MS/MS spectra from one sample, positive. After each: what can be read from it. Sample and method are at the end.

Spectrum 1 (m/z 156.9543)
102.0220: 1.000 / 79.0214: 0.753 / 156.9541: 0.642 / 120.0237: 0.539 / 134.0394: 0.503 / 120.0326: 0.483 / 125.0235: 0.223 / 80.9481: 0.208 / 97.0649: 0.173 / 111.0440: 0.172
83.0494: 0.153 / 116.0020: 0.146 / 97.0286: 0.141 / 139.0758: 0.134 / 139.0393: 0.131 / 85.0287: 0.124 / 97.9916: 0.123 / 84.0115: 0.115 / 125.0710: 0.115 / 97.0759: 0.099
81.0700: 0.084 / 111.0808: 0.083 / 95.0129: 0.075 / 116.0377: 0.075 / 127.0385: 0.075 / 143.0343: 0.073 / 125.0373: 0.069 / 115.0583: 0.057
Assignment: Unknown. Elutes at 0.7 min.

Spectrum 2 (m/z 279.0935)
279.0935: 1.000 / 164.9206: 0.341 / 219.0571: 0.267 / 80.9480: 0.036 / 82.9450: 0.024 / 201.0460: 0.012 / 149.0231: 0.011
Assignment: Ion formula C18H16OP+; adduct and structure open. Elutes at 0.7 min.

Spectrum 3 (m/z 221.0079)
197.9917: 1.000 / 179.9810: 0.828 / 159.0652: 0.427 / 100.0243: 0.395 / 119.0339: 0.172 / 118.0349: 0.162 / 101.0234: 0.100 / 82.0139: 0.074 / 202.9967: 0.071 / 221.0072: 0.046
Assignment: Unassigned. Elutes at 0.8 min.

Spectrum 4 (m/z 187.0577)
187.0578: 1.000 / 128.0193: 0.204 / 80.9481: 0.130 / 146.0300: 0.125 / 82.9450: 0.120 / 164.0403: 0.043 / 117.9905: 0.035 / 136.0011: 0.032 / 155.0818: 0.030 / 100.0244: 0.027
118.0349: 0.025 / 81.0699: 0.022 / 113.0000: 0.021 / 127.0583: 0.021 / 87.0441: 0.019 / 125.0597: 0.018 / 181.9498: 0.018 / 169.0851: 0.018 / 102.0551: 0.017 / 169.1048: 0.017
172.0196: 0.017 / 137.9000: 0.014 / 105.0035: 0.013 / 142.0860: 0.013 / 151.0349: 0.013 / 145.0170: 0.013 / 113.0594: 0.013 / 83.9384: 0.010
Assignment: Ion formula probably C6H12NaO5+. A better scan would help confirm this. Elutes at 0.7 min.

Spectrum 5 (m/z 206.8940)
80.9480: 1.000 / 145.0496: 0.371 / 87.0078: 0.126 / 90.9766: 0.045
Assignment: Likely salt cluster ion: CHO2Cl2Na4+. Elutes at 0.7 min.

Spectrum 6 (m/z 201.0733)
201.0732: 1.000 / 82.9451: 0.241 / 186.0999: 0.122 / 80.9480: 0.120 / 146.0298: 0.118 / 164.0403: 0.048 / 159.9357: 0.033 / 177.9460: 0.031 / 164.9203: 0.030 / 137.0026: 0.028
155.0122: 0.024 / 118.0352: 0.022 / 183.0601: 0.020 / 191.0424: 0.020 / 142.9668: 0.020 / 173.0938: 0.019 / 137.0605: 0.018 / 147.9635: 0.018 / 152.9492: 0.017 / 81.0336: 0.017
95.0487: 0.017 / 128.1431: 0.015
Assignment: Ion formula probably C7H14NaO5+. This spectrum alone may not be enough to confirm it. Elutes at 0.7 min.

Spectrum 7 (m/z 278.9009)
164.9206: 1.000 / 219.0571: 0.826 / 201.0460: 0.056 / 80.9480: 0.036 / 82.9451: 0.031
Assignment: Likely inorganic or metal-containing ion. Elutes at 0.7 min.

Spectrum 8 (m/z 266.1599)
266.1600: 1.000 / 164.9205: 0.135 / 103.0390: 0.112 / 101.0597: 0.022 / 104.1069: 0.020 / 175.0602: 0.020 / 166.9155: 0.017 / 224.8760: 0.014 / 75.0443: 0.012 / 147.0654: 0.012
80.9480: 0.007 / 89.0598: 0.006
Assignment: Ion formula probably C11H24NO6+. Another ion of the same compound would help confirm this. Elutes at 0.7 min.

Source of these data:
Source given for the study: environmental samples
MS platform: Q Exactive
Study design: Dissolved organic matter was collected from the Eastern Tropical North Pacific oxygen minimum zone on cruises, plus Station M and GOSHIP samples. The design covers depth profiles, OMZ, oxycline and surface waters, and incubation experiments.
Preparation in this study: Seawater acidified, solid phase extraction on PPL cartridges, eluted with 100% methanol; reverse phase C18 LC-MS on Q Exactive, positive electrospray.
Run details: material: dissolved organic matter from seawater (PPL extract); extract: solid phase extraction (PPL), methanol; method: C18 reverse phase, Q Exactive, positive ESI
Study: Lab ETNP 2017 and 2018
Keywords: DOM, marine metabolomes
